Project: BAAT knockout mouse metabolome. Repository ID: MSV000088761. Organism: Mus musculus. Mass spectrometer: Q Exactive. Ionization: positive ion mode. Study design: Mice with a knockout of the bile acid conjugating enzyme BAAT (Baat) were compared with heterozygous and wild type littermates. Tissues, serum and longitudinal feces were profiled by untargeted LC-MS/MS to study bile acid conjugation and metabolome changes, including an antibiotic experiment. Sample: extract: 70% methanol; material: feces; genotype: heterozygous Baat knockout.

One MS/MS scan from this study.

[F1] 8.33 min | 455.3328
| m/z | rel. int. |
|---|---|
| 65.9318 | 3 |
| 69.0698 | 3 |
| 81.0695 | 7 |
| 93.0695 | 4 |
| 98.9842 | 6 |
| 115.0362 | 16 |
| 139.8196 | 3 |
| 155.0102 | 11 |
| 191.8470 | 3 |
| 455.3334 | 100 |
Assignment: Likely formula C24H48O6 ([M+Na]+, ion C24H48NaO6+).
